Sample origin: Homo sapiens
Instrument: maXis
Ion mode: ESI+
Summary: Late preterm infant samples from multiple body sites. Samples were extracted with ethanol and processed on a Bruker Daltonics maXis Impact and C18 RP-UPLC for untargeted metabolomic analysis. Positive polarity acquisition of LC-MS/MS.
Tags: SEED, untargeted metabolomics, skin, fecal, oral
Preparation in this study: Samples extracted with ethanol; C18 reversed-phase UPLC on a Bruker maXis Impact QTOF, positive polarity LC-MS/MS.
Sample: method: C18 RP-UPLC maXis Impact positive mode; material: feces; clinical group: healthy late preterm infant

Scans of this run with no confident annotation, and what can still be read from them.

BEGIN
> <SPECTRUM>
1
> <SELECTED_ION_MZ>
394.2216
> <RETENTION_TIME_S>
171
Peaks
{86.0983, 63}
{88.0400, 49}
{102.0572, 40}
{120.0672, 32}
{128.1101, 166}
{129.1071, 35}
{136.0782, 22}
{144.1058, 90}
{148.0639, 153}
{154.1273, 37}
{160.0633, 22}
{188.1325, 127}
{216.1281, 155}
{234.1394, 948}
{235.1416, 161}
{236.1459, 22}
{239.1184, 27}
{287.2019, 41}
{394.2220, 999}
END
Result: By mass alone: 88.0400 C3H6NO2+, 86.0983 C5H12N+. Formula: undetermined. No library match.

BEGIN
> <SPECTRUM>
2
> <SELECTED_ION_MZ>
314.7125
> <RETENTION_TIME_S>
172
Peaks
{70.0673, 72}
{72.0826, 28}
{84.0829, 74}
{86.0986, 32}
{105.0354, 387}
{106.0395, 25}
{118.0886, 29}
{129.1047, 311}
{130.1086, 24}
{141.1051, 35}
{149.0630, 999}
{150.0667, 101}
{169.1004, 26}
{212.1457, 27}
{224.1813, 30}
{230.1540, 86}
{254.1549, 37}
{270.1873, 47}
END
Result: By mass alone: 84.0829 C5H10N+, 70.0673 C4H8N+. Formula: undetermined. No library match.

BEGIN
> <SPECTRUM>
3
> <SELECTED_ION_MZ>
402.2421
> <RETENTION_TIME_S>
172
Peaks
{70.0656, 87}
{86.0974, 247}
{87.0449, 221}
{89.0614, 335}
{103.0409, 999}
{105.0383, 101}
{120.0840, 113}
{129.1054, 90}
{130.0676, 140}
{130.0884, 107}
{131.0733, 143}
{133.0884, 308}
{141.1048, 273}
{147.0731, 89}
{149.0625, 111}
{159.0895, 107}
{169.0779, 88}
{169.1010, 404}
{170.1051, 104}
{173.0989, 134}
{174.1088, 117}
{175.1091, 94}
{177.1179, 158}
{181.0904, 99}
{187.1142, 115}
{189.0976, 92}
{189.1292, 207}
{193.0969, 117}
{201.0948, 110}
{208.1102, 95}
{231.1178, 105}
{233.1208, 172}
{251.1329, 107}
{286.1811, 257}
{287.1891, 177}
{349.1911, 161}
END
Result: By mass alone: 141.1048 C7H13N2O+, 89.0614 C4H9O2+, 87.0449 C4H7O2+, 86.0974 C5H12N+, 70.0656 C4H8N+. Commonly read as 89.0614 (polyethylene glycol unit), 86.0974 (leucine or isoleucine immonium), though other structures fit. Tentative formulas, best first: C19H36N3O4S+ (96% of fragment height). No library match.

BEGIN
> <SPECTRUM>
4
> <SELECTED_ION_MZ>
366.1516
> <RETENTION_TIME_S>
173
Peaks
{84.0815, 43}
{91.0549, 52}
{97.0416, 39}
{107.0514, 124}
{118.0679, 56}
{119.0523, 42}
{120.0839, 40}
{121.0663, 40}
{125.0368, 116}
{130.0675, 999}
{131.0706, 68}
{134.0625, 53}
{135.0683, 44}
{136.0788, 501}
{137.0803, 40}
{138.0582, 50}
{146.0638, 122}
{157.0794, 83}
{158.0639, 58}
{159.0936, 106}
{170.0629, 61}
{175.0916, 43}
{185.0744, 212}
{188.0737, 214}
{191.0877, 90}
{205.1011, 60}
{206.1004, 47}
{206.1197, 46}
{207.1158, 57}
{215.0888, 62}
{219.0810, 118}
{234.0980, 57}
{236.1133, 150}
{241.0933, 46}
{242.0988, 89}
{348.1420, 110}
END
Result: Mass differences fit H2O to 348.1420. Tentative formulas, best first: C17H24N3O4S+ (100% of fragment height). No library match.

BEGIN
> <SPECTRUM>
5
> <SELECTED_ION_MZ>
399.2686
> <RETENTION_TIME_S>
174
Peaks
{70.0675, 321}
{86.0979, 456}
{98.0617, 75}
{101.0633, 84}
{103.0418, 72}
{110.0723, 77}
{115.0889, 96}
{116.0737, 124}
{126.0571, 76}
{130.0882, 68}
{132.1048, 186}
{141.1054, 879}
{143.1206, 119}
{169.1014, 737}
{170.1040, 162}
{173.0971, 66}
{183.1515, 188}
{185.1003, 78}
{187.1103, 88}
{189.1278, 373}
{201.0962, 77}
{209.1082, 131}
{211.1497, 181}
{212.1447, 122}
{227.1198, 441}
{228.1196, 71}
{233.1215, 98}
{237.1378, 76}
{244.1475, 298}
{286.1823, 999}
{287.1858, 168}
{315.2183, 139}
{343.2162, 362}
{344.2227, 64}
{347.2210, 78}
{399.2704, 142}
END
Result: By mass alone: 115.0889 C5H11N2O+, 86.0979 C5H12N+. Commonly read as 86.0979 (leucine or isoleucine immonium), though other structures fit. Formula: undetermined. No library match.

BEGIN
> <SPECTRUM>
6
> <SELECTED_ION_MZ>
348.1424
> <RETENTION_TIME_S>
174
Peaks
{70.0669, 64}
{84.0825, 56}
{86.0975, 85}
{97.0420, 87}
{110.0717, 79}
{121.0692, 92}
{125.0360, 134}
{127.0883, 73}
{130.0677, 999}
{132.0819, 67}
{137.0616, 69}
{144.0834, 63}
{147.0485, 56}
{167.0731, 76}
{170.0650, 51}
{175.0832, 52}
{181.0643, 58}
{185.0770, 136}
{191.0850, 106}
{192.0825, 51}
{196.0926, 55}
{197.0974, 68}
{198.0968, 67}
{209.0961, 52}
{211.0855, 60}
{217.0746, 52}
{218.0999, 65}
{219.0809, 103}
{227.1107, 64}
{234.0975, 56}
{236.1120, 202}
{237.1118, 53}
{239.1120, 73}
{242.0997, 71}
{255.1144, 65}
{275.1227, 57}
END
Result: By mass alone: 132.0819 C9H10N+, 97.0420 C4H5N2O+, 86.0975 C5H12N+, 84.0825 C5H10N+, 70.0669 C4H8N+. Formula: undetermined. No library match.

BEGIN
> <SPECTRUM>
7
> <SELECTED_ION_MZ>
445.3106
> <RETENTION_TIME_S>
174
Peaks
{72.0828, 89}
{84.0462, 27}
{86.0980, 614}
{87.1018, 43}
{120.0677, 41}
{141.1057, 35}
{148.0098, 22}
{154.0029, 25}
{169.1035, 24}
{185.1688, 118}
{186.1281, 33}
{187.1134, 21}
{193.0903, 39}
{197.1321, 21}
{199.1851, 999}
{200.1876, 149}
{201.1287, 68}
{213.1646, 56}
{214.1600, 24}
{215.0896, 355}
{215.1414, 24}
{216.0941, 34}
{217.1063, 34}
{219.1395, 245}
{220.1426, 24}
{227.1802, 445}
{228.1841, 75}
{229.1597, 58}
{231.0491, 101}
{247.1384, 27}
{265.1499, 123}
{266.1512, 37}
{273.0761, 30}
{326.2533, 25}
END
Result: By mass alone: 86.0980 C5H12N+, 72.0828 C4H10N+. Commonly read as 86.0980 (leucine or isoleucine immonium), though other structures fit. Formula: undetermined. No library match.

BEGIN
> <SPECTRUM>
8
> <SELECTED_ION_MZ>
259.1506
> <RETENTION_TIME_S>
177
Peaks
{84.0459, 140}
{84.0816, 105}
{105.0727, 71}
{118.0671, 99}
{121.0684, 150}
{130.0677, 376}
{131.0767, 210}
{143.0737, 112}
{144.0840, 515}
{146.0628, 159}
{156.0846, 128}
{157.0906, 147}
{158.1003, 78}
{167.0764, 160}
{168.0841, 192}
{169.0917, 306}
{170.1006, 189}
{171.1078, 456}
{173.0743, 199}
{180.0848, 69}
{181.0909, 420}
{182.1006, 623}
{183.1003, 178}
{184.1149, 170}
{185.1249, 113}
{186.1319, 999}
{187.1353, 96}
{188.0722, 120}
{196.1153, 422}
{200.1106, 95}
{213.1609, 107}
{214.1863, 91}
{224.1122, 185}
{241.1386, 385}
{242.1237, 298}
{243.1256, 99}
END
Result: Mass differences fit NH3 to 242.1237, H2O + NH3 to 224.1122. Tentative formulas, best first: C12H23N2O2S+ (96% of fragment height). Top candidate: [M+H]+ of C12H22N2O2S. Under C12H23N2O2S+: assigned ions: 242.1237 C12H20NO2S+, 241.1386 C12H21N2OS+, 224.1122 C12H18NOS+, 213.1609 C11H21N2O2+, 200.1106 C10H18NOS+, 196.1153 C11H18NS+, 186.1319 C10H20NS+, 184.1149 C10H18NS+, 182.1006 C10H16NS+, 180.0848 C10H14NS+, 173.0743 C7H13N2OS+, 170.1006 C9H16NS+, 168.0841 C9H14NS+, 158.1003 C8H16NS+, 156.0846 C8H14NS+, 146.0628 C6H12NOS+, 144.0840 C7H14NS+, 130.0677 C6H12NS+, 121.0684 C5H13OS+, 118.0671 C8H8N+, 105.0727 C5H13S+, 84.0816 C5H10N+, 84.0459 C4H6NO+. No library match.

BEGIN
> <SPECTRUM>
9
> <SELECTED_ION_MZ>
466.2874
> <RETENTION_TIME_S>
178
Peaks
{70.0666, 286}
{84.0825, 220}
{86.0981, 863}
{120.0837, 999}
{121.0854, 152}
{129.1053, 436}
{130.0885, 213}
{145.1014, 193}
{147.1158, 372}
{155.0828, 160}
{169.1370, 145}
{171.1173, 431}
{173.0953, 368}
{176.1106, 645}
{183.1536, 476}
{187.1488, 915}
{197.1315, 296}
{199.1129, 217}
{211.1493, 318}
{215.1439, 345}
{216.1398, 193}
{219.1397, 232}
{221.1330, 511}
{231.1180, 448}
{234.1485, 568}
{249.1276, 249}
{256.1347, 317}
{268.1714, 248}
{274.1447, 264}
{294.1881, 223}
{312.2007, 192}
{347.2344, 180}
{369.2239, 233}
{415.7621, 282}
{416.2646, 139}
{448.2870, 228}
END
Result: By mass alone: 130.0885 C6H12NO2+, 86.0981 C5H12N+, 84.0825 C5H10N+, 70.0666 C4H8N+. Commonly read as 86.0981 (leucine or isoleucine immonium), 84.0825 (lysine or pipecolate immonium), 70.0666 (proline immonium), though other structures fit. Formula: undetermined. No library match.

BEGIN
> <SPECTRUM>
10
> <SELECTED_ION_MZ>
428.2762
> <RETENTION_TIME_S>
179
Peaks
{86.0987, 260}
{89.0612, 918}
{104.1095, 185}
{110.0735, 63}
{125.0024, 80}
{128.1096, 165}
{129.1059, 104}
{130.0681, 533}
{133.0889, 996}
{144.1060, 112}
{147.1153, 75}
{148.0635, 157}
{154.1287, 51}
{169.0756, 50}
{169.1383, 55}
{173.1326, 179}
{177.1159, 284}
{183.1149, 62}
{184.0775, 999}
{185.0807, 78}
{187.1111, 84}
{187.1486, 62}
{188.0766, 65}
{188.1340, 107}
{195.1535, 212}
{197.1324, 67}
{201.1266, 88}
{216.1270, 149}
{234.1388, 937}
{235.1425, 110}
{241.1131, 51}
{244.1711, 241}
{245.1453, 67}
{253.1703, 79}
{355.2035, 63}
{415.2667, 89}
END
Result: By mass alone: 89.0612 C4H9O2+, 86.0987 C5H12N+. Commonly read as 89.0612 (polyethylene glycol unit), 86.0987 (leucine or isoleucine immonium), though other structures fit. Formula: undetermined. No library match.

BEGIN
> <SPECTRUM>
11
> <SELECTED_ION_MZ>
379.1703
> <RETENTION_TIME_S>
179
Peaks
{84.0824, 30}
{86.0996, 53}
{91.0552, 20}
{110.0713, 26}
{116.0724, 31}
{120.0826, 35}
{121.0667, 24}
{130.0667, 46} [C9H8N+]
{136.0540, 223}
{137.0577, 27}
{146.0656, 28}
{148.0894, 20}
{159.0969, 26}
{162.0239, 20}
{164.0807, 21}
{169.0814, 38}
{188.0767, 24}
{191.0771, 21}
{192.0806, 183} [C14H10N+ loss of C5H17NO4S]
{193.0835, 26}
{202.0598, 22}
{215.0938, 34}
{217.1038, 27}
{220.0769, 999}
{221.0805, 104}
{227.1098, 21}
{235.0782, 23}
{238.0862, 28}
{241.1096, 21}
{248.0710, 142}
{249.0771, 23}
{266.0822, 68}
{347.1307, 29}
END
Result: Best ion formula, uncertain: C19H27N2O4S+. Confidence 0.52.
Ranked candidates for C19H26N2O4S [M+H]+: CCC(C)C(C(=O)NC(CC(C)C)C(=O)O)n1sc2ccccc2c1=O (in silico), p=0.16; none of these, p=0.84

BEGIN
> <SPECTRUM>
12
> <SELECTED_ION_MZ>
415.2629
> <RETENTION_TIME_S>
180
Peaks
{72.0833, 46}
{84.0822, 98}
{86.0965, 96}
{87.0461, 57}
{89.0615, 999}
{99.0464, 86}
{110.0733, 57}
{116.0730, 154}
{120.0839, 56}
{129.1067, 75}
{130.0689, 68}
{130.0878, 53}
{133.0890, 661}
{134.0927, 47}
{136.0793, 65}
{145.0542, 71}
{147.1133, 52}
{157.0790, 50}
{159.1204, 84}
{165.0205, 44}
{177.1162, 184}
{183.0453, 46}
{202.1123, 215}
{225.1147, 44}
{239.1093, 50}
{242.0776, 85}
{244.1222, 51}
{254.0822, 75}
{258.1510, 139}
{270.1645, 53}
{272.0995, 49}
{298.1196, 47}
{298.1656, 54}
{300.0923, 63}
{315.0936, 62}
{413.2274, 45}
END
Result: By mass alone: 116.0730 C5H10NO2+, 99.0464 C5H7O2+, 89.0615 C4H9O2+, 87.0461 C4H7O2+, 86.0965 C5H12N+, 84.0822 C5H10N+. Commonly read as 89.0615 (polyethylene glycol unit), though other structures fit. Formula: undetermined. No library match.

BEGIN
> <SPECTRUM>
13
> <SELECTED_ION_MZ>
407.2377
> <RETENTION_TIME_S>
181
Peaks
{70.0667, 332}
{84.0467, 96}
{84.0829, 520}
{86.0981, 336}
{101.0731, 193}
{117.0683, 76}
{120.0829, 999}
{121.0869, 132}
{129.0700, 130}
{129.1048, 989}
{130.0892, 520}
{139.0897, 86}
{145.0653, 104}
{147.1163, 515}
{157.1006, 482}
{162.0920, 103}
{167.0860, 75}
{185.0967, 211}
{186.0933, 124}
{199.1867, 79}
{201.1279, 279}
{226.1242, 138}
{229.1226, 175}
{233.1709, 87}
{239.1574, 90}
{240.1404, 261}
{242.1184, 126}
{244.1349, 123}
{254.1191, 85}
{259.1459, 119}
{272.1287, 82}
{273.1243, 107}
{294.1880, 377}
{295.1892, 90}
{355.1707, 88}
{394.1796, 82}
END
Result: By mass alone: 129.1048 C6H13N2O+, 101.0731 C4H9N2O+, 86.0981 C5H12N+, 84.0829 C5H10N+, 84.0467 C4H6NO+, 70.0667 C4H8N+. Commonly read as 86.0981 (leucine or isoleucine immonium), 84.0829 (lysine or pipecolate immonium), 70.0667 (proline immonium), though other structures fit. Tentative formulas, best first: C22H35N2O3S+ (94% of fragment height). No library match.

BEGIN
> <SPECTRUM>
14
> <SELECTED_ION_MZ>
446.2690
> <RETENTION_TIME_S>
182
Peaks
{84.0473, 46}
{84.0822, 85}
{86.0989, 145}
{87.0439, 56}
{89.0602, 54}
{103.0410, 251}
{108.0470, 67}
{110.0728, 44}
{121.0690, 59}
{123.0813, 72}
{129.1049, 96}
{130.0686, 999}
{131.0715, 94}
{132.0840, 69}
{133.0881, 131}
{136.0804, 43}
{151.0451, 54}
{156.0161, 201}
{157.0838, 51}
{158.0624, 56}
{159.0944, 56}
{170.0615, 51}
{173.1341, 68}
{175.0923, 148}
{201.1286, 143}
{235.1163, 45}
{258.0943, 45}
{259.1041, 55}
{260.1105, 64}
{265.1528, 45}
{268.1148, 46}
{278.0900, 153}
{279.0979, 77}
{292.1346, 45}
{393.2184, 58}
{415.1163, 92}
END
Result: By mass alone: 89.0602 C4H9O2+, 87.0439 C4H7O2+, 84.0822 C5H10N+. Formula: undetermined. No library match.

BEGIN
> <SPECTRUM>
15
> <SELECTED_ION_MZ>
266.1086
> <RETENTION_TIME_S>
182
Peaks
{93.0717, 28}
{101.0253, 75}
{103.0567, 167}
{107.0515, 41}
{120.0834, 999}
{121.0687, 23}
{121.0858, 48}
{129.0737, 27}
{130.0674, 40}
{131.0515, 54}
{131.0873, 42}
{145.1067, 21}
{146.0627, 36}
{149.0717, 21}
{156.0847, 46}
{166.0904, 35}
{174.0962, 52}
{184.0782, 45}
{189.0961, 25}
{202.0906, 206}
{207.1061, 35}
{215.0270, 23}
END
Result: Tentative formulas, best first: C10H20NO5S+ (97% of fragment height). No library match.

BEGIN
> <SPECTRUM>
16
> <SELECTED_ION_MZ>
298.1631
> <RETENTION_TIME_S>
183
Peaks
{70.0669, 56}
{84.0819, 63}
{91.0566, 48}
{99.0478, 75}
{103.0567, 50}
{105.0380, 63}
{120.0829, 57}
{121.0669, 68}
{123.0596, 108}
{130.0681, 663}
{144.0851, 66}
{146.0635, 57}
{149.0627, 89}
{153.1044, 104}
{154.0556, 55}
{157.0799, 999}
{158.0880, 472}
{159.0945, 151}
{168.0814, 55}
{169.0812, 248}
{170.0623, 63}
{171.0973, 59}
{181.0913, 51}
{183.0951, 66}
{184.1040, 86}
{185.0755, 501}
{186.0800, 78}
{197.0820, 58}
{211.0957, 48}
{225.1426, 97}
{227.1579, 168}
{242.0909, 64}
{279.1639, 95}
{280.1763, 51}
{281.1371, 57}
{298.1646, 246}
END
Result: By mass alone: 84.0819 C5H10N+, 70.0669 C4H8N+. Formula: undetermined. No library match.
